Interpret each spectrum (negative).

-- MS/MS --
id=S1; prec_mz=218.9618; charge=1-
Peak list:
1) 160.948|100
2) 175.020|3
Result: Tentative composition C8H5Cl2O3-. A better scan would help confirm this. Some main peaks are unassigned, so the spectrum may be mixed. RT = 21.8 min Collision energy 35.

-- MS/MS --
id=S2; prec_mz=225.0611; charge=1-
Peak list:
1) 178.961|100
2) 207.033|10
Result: Tentative composition C7H13O8-. A better scan would help confirm this. Some main peaks are unassigned, so the spectrum may be mixed. RT = 22.3 min Collision energy 35.

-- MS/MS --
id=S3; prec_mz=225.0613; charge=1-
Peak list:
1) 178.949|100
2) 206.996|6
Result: Tentative composition C7H13O8-. A better scan would help confirm this. Some main peaks are unassigned, so the spectrum may be mixed. RT = 22.1 min Collision energy 35.

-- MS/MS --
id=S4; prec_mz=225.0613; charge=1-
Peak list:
1) 179.055|100 = C6H11O6-
2) 207.037|7
Result: Tentative composition C7H13O8-. A better scan would help confirm this. (p = 0.88). RT = 22.2 min Collision energy 35.

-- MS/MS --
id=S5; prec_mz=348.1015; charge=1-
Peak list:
1) 207.060|100 = C10H11N2OS-
2) 304.013|79
Result: [M-H]- of C16H19N3O4S; a weak lead is Ampicillin, CC1(C)SC2C(NC(=O)C(N)c3ccccc3)C(=O)N2C1C(=O)O or something close to it. (p = 0.64). RT = 21.7 min Collision energy 35.
Chance of each structure for C16H19N3O4S [M-H]-: Ampicillin, CC1(C)SC2C(NC(=O)C(N)c3ccccc3)C(=O)N2C1C(=O)O 0.32; none of these 0.68

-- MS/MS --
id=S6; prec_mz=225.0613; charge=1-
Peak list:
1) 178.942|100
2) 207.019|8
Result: Tentative composition C7H13O8-. A better scan would help confirm this. Some main peaks are unassigned, so the spectrum may be mixed. RT = 22.2 min Collision energy 35.

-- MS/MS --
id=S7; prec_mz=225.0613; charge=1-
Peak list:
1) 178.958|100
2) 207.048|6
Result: Tentative composition C7H13O8-. A better scan would help confirm this. Some main peaks are unassigned, so the spectrum may be mixed. RT = 22.1 min Collision energy 35.

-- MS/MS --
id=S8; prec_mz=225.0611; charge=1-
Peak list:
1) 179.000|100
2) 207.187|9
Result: Tentative composition C7H13O8-. A better scan would help confirm this. Some main peaks are unassigned, so the spectrum may be mixed. RT = 22.5 min Collision energy 35.

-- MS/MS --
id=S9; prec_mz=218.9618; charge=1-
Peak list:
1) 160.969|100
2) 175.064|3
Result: Composition C8H5Cl2O3-; not identified further. A better scan would help confirm this. Some main peaks are unassigned, so the spectrum may be mixed. RT = 22.4 min Collision energy 35.

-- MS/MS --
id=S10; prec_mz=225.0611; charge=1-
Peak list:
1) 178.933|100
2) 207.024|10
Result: Tentative composition C7H13O8-. A better scan would help confirm this. Some main peaks are unassigned, so the spectrum may be mixed. RT = 22.5 min Collision energy 35.

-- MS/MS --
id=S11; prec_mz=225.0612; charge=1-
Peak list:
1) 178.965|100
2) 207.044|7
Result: Tentative composition C7H13O8-. A better scan would help confirm this. Some main peaks are unassigned, so the spectrum may be mixed. RT = 22.3 min Collision energy 35.

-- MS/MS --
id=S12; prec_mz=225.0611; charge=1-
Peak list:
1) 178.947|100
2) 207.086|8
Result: Tentative composition C7H13O8-. A better scan would help confirm this. Some main peaks are unassigned, so the spectrum may be mixed. RT = 22.5 min Collision energy 35.

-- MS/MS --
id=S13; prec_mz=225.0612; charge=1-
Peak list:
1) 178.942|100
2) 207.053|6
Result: Tentative composition C7H13O8-. A better scan would help confirm this. Some main peaks are unassigned, so the spectrum may be mixed. RT = 22.3 min Collision energy 35.

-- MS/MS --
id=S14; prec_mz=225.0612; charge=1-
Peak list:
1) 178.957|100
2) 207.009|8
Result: Tentative composition C7H13O8-. A better scan would help confirm this. Some main peaks are unassigned, so the spectrum may be mixed. RT = 22.4 min Collision energy 35.

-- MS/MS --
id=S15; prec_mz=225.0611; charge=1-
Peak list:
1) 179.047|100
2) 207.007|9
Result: Tentative composition C7H13O8-. A better scan would help confirm this. Some main peaks are unassigned, so the spectrum may be mixed. RT = 22.3 min Collision energy 35.

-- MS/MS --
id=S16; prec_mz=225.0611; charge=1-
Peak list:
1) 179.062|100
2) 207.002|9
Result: Tentative composition C7H13O8-. A better scan would help confirm this. Some main peaks are unassigned, so the spectrum may be mixed. RT = 22.5 min Collision energy 35.

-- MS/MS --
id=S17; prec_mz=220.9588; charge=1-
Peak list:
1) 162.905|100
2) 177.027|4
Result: Tentative composition C8H5Cl2O3-. What was isolated is the M+2 isotope of that ion. RT = 22.6 min Collision energy 35.

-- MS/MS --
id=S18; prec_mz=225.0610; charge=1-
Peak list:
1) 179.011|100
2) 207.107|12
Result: Tentative composition C7H13O8-. A better scan would help confirm this. Some main peaks are unassigned, so the spectrum may be mixed. RT = 22.6 min Collision energy 35.

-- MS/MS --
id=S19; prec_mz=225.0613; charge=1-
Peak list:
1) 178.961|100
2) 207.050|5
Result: Tentative composition C7H13O8-. Some main peaks are unassigned, so the spectrum may be mixed. RT = 22.2 min Collision energy 35.

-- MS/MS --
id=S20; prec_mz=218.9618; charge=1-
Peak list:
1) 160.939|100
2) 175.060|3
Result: Composition C8H5Cl2O3-; not identified further. A better scan would help confirm this. Some main peaks are unassigned, so the spectrum may be mixed. RT = 22.5 min Collision energy 35.

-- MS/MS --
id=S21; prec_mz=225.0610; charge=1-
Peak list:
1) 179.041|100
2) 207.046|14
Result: Tentative composition C7H13O8-. A better scan would help confirm this. Some main peaks are unassigned, so the spectrum may be mixed. RT = 22.6 min Collision energy 35.

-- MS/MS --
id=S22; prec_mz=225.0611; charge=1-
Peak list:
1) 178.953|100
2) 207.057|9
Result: Tentative composition C7H13O8-. A better scan would help confirm this. Some main peaks are unassigned, so the spectrum may be mixed. RT = 22.4 min Collision energy 35.

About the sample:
Listed for the study as a whole: Jatropha curcas, blank sample
Acquired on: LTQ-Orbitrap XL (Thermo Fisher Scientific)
Sample: tissue: fruit; isolate: KDRI2022_SE15_JC0002; organism: Jatropha curcas; dev stage: stage 2
Study: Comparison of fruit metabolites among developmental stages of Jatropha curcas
